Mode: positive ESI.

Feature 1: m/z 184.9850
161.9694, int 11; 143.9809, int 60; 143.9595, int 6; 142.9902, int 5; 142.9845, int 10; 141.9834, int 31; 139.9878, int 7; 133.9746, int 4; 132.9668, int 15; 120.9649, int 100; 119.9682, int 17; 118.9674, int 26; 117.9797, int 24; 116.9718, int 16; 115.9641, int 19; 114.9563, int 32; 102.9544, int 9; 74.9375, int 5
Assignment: Likely inorganic or metal-containing ion. It comes off at 441 s.

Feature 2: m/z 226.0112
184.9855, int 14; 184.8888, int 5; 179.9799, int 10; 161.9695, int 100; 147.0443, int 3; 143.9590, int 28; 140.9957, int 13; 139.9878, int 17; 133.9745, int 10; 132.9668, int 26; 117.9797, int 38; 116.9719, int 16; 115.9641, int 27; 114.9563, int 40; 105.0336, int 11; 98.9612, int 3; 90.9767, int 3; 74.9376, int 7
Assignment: Likely inorganic or metal-containing ion. It comes off at 442 s.

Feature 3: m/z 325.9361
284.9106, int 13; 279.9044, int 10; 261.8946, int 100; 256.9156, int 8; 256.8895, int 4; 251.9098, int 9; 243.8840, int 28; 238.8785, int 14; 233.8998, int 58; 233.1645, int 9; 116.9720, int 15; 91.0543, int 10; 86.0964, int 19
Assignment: Likely inorganic or metal-containing ion. It comes off at 442 s.

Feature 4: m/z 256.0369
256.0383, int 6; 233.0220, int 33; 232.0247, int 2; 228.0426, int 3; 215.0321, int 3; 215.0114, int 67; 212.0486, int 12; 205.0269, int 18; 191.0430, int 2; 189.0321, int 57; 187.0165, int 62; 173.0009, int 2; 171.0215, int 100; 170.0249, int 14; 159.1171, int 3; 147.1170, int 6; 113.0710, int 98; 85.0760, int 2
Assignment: Neutral losses: CO2 to 212.0486. By mass alone: 113.0710 C5H9N2O+. No confident formula. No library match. It comes off at 443 s.

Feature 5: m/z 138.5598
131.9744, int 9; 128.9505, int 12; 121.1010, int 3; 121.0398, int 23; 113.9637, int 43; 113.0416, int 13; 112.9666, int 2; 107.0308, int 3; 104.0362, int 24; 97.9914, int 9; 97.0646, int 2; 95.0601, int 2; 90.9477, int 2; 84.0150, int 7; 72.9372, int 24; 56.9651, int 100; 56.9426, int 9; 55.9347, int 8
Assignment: Likely inorganic or metal-containing ion. It comes off at 447 s.

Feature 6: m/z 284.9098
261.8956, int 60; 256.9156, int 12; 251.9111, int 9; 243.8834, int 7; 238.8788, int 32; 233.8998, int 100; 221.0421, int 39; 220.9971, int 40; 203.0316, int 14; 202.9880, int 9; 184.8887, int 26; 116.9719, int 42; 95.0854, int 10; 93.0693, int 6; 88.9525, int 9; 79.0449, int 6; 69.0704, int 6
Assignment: Likely inorganic or metal-containing ion. It comes off at 448 s.

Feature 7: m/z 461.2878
370.0576, int 3; 337.3904, int 3; 287.2003, int 100 (C19H27O2+ (C8H14O4 lost)); 285.2548, int 2; 269.1886, int 5; 227.1795, int 12 (C17H23+); 225.1643, int 3; 159.1165, int 17 (C12H15+); 148.8554, int 3; 147.1168, int 53 (C11H15+); 145.1015, int 4 (C11H13+); 135.1168, int 4; 133.1014, int 4; 121.1010, int 3; 107.0853, int 3; 99.0441, int 5 (C5H7O2+); 95.0857, int 4; 80.9479, int 3
Assignment: C27H41O6+; most likely C27H40O6 as [M+H]+. No structure assigned. Likely class: Steroids and steroid derivatives. It comes off at 449 s.

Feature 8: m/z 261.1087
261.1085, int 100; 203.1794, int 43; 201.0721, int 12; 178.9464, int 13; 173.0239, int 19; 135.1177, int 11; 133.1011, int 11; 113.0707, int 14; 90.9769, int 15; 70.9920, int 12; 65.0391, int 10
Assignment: By mass alone: 133.1011 C10H13+, 113.0707 C5H9N2O+, 65.0391 C5H5+. No confident formula. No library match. It comes off at 449 s.

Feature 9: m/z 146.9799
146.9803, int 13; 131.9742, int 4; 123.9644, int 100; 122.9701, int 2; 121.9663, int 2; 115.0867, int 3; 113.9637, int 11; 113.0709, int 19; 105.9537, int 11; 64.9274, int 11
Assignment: Likely inorganic or metal-containing ion. It comes off at 449 s.

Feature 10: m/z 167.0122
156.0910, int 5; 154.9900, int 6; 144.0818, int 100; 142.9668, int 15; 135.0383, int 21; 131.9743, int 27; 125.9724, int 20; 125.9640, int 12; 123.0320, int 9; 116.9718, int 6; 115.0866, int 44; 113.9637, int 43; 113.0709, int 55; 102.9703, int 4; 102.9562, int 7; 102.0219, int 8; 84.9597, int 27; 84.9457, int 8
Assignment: Likely inorganic or metal-containing ion. A better scan would help confirm this. It comes off at 450 s.

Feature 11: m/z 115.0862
115.0866, int 100 (C5H11N2O+ (precursor)); 87.0917, int 15 (C4H11N2+ (CO lost)); 58.0654, int 22 (C3H8N+ (C2H3NO lost)); 56.0498, int 3 (C3H6N+ (C2H5NO lost))
Assignment: C5H11N2O+; most likely C5H10N2O as [M+H]+. No structure assigned. It comes off at 452 s.
Chance of each structure for C5H10N2O [M+H]+: 1,3-Dimethyl-2-imidazolidinone, CN1CCN(C)C1=O: 0.34; 1-methylpiperazin-2-one, CN1CCNCC1=O: 0.07; something else: 0.59

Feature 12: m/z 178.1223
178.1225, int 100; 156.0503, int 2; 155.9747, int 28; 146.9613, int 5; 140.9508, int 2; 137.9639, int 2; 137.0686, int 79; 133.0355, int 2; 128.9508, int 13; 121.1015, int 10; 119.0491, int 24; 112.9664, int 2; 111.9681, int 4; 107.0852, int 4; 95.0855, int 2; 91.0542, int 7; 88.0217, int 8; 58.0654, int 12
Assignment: Best ion formula, uncertain: C11H16NO+. It comes off at 452 s.

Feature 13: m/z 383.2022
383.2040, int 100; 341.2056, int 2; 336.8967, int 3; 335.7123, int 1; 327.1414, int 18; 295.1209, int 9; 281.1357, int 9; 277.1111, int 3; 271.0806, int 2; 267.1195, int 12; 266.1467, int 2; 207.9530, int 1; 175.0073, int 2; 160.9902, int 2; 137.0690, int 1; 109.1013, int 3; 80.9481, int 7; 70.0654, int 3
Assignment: Neutral losses: C4H8 to 327.1414. By mass alone: 109.1013 C8H13+, 70.0654 C4H8N+. Commonly read as 70.0654 (proline immonium), though other structures fit. No confident formula. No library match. It comes off at 453 s.

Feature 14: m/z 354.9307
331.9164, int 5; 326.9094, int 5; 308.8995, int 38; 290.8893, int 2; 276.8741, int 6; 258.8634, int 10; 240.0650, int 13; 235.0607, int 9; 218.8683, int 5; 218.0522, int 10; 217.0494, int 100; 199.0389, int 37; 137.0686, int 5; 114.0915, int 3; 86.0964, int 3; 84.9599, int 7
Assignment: Likely inorganic or metal-containing ion. A better scan would help confirm this. It comes off at 454 s.

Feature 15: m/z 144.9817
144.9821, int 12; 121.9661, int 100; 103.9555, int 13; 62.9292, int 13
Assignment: Likely inorganic or metal-containing ion. It comes off at 455 s.

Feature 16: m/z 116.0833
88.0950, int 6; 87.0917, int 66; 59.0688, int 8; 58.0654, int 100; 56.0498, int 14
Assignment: By mass alone: 58.0654 C3H8N+, 56.0498 C3H6N+. No confident formula. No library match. It comes off at 455 s.

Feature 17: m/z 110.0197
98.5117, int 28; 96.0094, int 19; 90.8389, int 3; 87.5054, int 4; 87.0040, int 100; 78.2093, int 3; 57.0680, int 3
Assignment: Probably not a sample metabolite as such: magnesium adduct ion, MgC2H4N3O+. A better scan would help confirm this. It comes off at 455 s.

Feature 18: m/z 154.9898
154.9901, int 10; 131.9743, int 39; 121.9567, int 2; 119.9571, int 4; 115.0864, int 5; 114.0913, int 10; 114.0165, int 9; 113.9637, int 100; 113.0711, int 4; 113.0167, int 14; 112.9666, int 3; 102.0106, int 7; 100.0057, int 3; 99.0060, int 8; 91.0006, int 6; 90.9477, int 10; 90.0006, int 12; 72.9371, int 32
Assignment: Probably not a sample metabolite as such: iron adduct ion, FeC4H7N2O+. It comes off at 455 s.

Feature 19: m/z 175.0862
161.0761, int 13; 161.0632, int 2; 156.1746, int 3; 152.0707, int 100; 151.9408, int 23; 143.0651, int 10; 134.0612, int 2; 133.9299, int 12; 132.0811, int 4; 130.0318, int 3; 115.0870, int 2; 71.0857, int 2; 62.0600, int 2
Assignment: Best ion formula, uncertain: C10H11N2O+. The call may need more than this one scan. It comes off at 455 s.

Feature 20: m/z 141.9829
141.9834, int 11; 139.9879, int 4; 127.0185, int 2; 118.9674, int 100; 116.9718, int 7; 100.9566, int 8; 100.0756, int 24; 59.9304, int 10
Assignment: Likely inorganic or metal-containing ion. It comes off at 457 s.

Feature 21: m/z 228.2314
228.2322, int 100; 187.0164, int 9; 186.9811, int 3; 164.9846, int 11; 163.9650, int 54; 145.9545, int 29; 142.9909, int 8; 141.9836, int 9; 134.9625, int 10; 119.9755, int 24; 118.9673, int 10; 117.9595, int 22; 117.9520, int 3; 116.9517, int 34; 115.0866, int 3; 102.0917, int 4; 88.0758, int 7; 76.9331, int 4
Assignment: Likely inorganic or metal-containing ion. It comes off at 458 s.

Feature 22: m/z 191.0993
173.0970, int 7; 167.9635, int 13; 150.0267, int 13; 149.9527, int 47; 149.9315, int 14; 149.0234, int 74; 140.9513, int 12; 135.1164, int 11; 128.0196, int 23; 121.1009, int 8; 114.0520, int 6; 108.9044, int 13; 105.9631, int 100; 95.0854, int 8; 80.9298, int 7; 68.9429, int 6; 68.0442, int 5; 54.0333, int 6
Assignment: No confident formula. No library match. It comes off at 461 s.

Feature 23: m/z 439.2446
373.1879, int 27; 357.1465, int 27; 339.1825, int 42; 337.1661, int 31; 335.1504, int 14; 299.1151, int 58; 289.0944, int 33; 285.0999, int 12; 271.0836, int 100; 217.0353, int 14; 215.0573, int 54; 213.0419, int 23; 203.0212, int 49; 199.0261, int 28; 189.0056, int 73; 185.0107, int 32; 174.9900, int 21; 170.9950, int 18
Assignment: Best ion formula, uncertain: C25H36NaO5+. This ion alone may not settle the call. Much of the strong signal is not assigned to this ion. It comes off at 464 s.

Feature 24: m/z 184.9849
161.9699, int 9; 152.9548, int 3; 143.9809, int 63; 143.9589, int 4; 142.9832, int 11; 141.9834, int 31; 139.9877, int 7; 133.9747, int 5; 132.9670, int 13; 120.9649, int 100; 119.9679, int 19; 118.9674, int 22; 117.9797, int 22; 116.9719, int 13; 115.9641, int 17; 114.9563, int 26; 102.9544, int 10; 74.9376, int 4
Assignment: Likely inorganic or metal-containing ion. It comes off at 465 s.

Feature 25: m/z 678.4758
495.0993, int 2; 447.3453, int 3; 369.9265, int 2; 357.1492, int 3; 291.2317, int 34 (C19H31O2+); 247.2052, int 23 (C17H27O+); 177.1127, int 7 (C8H17O4+); 165.0913, int 10 (C10H13O2+); 149.0965, int 5 (C10H13O+); 147.0805, int 11 (C10H11O+); 133.0859, int 58 (C6H13O3+); 131.0697, int 2; 121.0647, int 18 (C8H9O+); 89.0597, int 100 (C4H9O2+); 87.0441, int 19 (C4H7O2+); 85.1012, int 26 (C6H13+); 71.0857, int 40 (C5H11+); 57.0703, int 17 (C4H9+)
Assignment: [M+NH4]+ of C35H64O11; a weak lead is CC(C)CCCCCCc1ccc(OCCOCCOCCOCCOCCOCCOCCOCCOCCOCCO)cc1 or something close to it. It comes off at 466 s.
Chance of each structure for C35H64O11 [M+NH4]+: CCCCCCCCCc1ccc(OCCOCCOCCOCCOCCOCCOCCOCCOCCOCCO)cc1: 0.29; CCCCCCC(C)(C)c1ccc(OCCOCCOCCOCCOCCOCCOCCOCCOCCOCCO)cc1: 0.14; CC(C)C(C)CC(C)(C)c1ccc(OCCOCCOCCOCCOCCOCCOCCOCCOCCOCCO)cc1: 0.06; CC(C)CCCCCCc1ccc(OCCOCCOCCOCCOCCOCCOCCOCCOCCOCCO)cc1: 0.03; something else: 0.48

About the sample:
Sample origin: Equus quagga boehmi
MS platform: Q Exactive
Preparation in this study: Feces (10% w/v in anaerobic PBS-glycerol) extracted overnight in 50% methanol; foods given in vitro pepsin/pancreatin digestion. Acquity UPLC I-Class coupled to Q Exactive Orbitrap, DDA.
Material: feces
Extract: 50% methanol
Method: LC-MS/MS, Q Exactive, DDA
Project: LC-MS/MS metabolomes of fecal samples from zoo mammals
